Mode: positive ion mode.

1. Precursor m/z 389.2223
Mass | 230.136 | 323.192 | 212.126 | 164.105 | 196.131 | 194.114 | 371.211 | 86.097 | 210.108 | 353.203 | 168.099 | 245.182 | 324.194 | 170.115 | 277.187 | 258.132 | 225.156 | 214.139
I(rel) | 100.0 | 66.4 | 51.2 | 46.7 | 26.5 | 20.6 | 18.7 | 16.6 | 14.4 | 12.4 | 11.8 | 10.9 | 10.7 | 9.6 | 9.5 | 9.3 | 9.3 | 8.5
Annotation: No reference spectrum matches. Tentative formulas, best first: C17H33N4O4S+, score 0.22. Neutral losses: H2O to 371.211, 2 H2O to 353.203. Low-mass fragments fit 86.097 C5H12N+. tR 2.4 min.

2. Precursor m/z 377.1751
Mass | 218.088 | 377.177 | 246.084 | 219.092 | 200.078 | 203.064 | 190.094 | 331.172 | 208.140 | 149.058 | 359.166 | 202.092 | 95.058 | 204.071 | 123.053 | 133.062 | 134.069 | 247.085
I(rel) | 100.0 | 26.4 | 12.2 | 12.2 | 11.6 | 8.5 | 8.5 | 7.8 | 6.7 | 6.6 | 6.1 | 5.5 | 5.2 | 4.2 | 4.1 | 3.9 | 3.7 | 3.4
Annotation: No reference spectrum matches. Tentative formulas, best first: C16H29N2O6S+, score 0.18. tR 2.9 min.

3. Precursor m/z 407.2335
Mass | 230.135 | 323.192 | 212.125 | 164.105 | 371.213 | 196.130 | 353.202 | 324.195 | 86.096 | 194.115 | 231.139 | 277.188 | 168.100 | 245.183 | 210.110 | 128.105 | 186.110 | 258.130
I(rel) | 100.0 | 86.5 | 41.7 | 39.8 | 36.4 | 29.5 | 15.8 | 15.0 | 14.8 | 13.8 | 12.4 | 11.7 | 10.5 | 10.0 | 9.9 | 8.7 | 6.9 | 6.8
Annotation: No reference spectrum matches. Tentative formulas, best first: C17H35N4O5S+, score 0.16. Neutral losses: 2 H2O to 371.213, 3 H2O to 353.202. Low-mass fragments fit 86.096 C5H12N+. tR 2.4 min.

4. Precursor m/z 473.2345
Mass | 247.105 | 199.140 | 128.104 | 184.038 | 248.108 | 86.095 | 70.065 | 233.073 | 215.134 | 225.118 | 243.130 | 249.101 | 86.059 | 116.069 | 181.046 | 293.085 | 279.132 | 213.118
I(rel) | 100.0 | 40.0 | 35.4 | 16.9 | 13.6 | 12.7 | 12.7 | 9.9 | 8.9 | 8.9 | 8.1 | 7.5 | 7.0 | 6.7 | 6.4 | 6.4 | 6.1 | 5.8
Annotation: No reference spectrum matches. No confident formula. Low-mass fragments fit 116.069 C5H10NO2+, 86.095 C5H12N+, 86.059 C4H8NO+, 70.065 C4H8N+. tR 3.2 min.

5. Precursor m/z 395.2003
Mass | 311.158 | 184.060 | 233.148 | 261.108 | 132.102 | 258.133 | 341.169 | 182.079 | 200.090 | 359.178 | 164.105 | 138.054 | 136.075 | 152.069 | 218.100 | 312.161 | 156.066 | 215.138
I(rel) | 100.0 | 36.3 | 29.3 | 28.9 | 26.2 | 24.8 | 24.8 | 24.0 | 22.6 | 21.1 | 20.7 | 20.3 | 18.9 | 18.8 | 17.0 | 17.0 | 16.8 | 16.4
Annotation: Ion C16H31N2O9+, likely [M+H]+ of C16H30N2O9; structure open. Confidence 0.73. tR 0.7 min.
Possible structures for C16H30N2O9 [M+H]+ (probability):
- CC(C)CC(NC(=O)C(NCC(=O)C(O)C(O)C(O)CO)C(C)O)C(=O)O (in silico) (0.10)
- something else (0.90)
Fragment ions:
- 359.178 C16H27N2O7+
- 341.169 C16H25N2O6+
- 311.158 C15H23N2O5+
- 261.108 C10H17N2O6+
- 258.133 C12H20NO5+
- 233.148 C10H21N2O4+
- 218.100 C9H16NO5+
- 215.138 C10H19N2O3+
- 200.090 C9H14NO4+
- 184.060 C8H10NO4+
- 164.105 C10H14NO+
- 156.066 C7H10NO3+
- 152.069 C8H10NO2+
- 138.054 C7H8NO2+
- 136.075 C8H10NO+
- 132.102 C6H14NO2+

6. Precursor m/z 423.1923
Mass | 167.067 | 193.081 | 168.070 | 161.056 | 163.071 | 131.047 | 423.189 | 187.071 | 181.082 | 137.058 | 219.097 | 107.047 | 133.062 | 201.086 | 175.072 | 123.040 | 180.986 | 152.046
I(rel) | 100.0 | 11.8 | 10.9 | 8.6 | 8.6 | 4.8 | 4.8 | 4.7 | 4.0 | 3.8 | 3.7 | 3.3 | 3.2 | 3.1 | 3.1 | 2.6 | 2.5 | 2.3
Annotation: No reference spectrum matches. Tentative formulas, best first: C24H27N2O5+, score 0.36. tR 3.5 min.

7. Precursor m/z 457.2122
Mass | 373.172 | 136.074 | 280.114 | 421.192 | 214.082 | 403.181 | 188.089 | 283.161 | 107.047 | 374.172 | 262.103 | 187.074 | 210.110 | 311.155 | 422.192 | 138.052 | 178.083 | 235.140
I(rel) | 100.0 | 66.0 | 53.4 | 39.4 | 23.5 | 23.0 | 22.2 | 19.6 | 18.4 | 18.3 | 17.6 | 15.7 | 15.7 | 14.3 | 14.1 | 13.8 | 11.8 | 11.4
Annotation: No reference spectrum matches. No confident formula. Neutral losses: 2 H2O to 421.192, 3 H2O to 403.181, C6H10O4 to 311.155. tR 2.3 min.

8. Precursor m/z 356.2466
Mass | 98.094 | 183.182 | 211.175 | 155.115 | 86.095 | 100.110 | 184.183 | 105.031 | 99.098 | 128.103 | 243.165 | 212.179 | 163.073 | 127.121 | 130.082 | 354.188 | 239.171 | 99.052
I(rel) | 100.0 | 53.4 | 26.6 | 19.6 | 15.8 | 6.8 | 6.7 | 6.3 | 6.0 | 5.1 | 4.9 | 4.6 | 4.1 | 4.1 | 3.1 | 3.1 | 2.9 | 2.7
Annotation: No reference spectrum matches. No confident formula. Low-mass fragments fit 98.094 C6H12N+, 86.095 C5H12N+. tR 3.6 min.

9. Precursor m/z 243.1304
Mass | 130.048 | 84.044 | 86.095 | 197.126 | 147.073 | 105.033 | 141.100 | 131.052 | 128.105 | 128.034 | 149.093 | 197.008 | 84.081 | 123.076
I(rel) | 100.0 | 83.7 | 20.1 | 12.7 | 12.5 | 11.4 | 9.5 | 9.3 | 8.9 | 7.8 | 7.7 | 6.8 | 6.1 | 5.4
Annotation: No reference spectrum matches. No confident formula. Neutral losses: CH2O2 to 197.126. Low-mass fragments fit 86.095 C5H12N+, 84.081 C5H10N+. tR 2.2 min.

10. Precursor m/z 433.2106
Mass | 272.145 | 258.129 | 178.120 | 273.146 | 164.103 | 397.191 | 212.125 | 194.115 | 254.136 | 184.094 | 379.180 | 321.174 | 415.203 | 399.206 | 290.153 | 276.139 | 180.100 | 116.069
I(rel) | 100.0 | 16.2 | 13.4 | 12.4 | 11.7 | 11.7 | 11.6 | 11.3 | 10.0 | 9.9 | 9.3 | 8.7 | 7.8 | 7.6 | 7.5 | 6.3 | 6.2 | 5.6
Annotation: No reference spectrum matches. Tentative formulas, best first: C18H33N4O6S+, score 0.13. Neutral losses: 2 H2O to 397.191. Low-mass fragments fit 116.069 C5H10NO2+. tR 2.8 min.

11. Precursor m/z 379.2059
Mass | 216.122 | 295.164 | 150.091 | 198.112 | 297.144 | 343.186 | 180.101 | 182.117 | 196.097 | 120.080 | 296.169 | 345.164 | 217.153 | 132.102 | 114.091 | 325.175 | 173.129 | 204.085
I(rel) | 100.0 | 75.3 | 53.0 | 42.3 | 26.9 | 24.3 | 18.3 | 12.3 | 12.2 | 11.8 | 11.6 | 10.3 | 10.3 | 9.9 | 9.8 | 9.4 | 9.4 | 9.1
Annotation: Ion C16H31N2O8+, likely [M+H]+ of C16H30N2O8; structure open. Confidence 0.89. tR 0.5 min.
Fragment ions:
- 345.164 C15H25N2O7+
- 343.186 C16H27N2O6+
- 325.175 C16H25N2O5+
- 297.144 C14H21N2O5+
- 295.164 C15H23N2O4+
- 217.153 C10H21N2O3+
- 216.122 C10H18NO4+
- 204.085 C8H14NO5+
- 198.112 C10H16NO3+
- 196.097 C10H14NO3+
- 182.117 C10H16NO2+
- 180.101 C10H14NO2+
- 173.129 C8H17N2O2+
- 150.091 C9H12NO+
- 132.102 C6H14NO2+
- 120.080 C8H10N+
- 114.091 C6H12NO+

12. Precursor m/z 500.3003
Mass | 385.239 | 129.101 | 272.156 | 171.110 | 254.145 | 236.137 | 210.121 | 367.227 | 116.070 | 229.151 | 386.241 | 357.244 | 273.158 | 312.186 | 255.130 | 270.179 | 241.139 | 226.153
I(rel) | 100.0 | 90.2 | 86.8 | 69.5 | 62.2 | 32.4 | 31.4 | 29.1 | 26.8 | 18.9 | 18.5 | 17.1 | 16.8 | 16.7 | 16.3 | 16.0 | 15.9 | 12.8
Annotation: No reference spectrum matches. No confident formula. Low-mass fragments fit 116.070 C5H10NO2+. tR 2.7 min.

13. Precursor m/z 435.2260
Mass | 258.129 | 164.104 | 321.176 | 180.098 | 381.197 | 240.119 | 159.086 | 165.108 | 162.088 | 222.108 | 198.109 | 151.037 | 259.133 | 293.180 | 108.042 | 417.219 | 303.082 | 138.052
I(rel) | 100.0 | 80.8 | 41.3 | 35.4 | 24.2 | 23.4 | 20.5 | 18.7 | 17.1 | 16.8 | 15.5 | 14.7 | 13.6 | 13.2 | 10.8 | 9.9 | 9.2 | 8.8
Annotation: Tentative composition C21H31N4O6+. This ion alone may not settle the call. Confidence 0.67. tR 2.9 min.
Fragment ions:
- 381.197 C19H29N2O6+
- 321.176 C12H25N4O6+
- 293.180 C11H25N4O5+
- 258.129 C19H16N+
- 240.119 C7H18N3O6+
- 222.108 C7H16N3O5+
- 198.109 C5H16N3O5+
- 180.098 C5H14N3O4+
- 162.088 C5H12N3O3+
- 159.086 C5H11N4O2+

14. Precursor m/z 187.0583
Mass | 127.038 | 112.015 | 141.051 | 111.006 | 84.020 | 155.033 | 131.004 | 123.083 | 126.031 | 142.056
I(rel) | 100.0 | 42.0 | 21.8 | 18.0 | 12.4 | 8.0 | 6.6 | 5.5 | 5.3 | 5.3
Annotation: Tentative composition C8H11O5+. A better scan would help confirm this. Confidence 0.69. tR 1.8 min.
Possible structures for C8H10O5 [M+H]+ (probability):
- COC1=CC(=O)C(OC)(OC)C1=O (in silico) (0.04)
- methyl 3,4-dimethoxyfuran-2-carboxylate, COC(=O)c1occ(OC)c1OC (0.04)
- Kjellmanianone, COC(=O)C1(O)CC(OC)=CC1=O (0.03)
- something else (0.89)
Fragment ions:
- 155.033 C7H7O4+
- 127.038 C6H7O3+
- 111.006 C5H3O3+

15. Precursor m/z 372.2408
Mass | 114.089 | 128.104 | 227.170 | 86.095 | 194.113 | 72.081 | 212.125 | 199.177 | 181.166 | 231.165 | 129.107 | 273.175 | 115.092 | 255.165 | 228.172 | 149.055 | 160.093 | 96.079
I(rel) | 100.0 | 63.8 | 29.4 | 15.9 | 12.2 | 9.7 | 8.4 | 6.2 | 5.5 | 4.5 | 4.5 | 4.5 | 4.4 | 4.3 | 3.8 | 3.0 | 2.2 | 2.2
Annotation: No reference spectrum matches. No confident formula. Low-mass fragments fit 86.095 C5H12N+, 72.081 C4H10N+. tR 3.6 min.

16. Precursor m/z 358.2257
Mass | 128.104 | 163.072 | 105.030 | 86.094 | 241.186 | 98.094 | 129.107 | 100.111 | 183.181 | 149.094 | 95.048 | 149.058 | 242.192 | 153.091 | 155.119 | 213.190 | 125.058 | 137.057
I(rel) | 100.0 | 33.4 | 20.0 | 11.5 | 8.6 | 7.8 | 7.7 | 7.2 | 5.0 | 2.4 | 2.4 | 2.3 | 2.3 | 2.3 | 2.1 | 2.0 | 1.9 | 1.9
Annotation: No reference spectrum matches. No confident formula. Low-mass fragments fit 100.111 C6H14N+, 98.094 C6H12N+. tR 3.7 min.

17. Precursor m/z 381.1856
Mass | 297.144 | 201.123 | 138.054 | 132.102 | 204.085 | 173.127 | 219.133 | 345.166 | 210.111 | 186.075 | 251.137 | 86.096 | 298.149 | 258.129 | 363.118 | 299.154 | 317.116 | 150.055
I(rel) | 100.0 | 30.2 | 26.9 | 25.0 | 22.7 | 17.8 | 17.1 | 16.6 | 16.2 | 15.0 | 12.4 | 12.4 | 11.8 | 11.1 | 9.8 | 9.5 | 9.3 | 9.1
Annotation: Ion C15H29N2O9+, likely [M+H]+ of C15H28N2O9; structure open. Confidence 0.87. tR 0.8 min.
Fragment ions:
- 345.166 C15H25N2O7+
- 297.144 C14H21N2O5+
- 251.137 C13H19N2O3+
- 219.133 C9H19N2O4+
- 204.085 C8H14NO5+
- 201.123 C9H17N2O3+
- 186.075 C8H12NO4+
- 173.127 C8H17N2O2+
- 150.055 C8H8NO2+
- 138.054 C7H8NO2+
- 132.102 C6H14NO2+
- 86.096 C5H12N+

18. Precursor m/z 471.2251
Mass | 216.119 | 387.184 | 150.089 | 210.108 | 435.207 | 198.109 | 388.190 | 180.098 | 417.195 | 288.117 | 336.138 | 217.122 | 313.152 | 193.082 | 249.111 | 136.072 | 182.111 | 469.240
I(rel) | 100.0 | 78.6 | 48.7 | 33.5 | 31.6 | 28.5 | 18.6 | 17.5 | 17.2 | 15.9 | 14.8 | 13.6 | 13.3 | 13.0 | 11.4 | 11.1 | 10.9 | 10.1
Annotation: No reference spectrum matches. No confident formula. Neutral losses: 3 H2O to 417.195. tR 3.1 min.

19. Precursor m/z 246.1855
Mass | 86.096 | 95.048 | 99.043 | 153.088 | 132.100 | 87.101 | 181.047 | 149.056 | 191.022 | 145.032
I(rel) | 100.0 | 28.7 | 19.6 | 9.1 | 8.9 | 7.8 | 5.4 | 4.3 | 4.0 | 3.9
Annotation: Tentative composition C16H24NO+. Confidence 0.71. tR 2.3 min.
Fragment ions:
- 95.048 C6H7O+
- 86.096 C5H12N+

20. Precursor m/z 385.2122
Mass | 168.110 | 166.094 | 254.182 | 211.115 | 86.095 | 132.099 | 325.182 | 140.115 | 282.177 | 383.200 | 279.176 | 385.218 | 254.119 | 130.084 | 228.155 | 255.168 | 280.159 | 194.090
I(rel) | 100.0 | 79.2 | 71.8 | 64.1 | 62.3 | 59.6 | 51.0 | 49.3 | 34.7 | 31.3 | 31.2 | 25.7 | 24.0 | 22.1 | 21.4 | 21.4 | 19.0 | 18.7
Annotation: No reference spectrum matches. No confident formula. Low-mass fragments fit 86.095 C5H12N+. tR 3.1 min.

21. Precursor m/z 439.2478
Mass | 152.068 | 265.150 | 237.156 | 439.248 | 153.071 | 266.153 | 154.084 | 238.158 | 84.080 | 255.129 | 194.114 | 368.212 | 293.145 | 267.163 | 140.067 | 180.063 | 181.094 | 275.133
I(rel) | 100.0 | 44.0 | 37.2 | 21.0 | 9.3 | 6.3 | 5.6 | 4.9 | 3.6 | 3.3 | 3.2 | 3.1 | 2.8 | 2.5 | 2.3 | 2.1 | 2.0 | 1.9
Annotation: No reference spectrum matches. No confident formula. tR 2.9 min.

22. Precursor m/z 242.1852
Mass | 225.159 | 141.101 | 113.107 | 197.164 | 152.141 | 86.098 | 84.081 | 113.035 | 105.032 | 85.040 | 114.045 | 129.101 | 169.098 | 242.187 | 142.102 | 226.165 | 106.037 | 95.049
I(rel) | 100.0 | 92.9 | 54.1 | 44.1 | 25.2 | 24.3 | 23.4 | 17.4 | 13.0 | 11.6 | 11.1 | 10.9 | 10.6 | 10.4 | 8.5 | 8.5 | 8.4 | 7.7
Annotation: Ion C12H24N3O2+, likely [M+H]+ of C12H23N3O2; structure open. Confidence 0.85. tR 0.7 min.
Possible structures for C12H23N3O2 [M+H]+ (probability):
- 3-(4-aminobutyl)-6-(2-methylpropyl)piperazine-2,5-dione, CC(C)CC1NC(=O)C(CCCCN)NC1=O (0.27)
- 3-(4-aminobutyl)-6-[(2S)-butan-2-yl]piperazine-2,5-dione, CCC(C)C1NC(=O)C(CCCCN)NC1=O (in silico) (0.08)
- something else (0.65)
Fragment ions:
- 242.187 precursor
- 225.159 C12H21N2O2+
- 197.164 C11H21N2O+
- 169.098 C8H13N2O2+
- 152.141 C10H18N+
- 141.101 C7H13N2O+
- 129.101 C6H13N2O+
- 113.107 C6H13N2+
- 113.035 C4H5N2O2+
- 95.049 C6H7O+
- 86.098 C5H12N+
- 85.040 C3H5N2O+
- 84.081 C5H10N+

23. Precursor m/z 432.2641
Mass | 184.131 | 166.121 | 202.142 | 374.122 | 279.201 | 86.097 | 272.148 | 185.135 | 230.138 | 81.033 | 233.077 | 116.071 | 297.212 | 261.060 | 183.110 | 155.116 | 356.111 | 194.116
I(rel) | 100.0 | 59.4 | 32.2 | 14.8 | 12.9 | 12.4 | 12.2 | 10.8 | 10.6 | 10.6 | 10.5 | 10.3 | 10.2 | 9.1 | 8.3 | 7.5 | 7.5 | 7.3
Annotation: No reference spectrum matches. No confident formula. Low-mass fragments fit 116.071 C5H10NO2+, 86.097 C5H12N+. tR 2.4 min.

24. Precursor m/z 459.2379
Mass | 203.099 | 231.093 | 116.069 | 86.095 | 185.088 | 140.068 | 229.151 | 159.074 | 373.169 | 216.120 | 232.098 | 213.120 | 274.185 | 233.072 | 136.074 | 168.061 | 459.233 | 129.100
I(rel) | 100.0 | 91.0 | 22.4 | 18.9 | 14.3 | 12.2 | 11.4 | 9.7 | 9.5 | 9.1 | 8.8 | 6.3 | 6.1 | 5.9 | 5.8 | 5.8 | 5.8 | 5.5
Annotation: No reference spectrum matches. No confident formula. Low-mass fragments fit 116.069 C5H10NO2+, 86.095 C5H12N+. tR 2.7 min.

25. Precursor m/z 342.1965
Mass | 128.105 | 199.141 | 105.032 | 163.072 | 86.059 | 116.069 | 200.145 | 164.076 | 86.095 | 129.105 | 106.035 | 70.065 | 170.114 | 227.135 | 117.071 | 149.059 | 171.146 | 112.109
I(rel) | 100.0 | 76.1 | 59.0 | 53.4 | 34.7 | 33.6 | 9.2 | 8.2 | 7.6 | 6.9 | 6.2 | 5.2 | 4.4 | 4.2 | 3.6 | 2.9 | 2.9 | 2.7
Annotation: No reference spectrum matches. No confident formula. Low-mass fragments fit 116.069 C5H10NO2+, 86.095 C5H12N+, 86.059 C4H8NO+, 70.065 C4H8N+. tR 2.7 min.

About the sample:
Organism: Homo sapiens
Acquired on: maXis
Preparation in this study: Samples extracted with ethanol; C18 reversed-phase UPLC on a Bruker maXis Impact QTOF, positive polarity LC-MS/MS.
Sample metadata: material: feces; clinical group: healthy late preterm infant; method: C18 RP-UPLC maXis Impact positive mode
Accession: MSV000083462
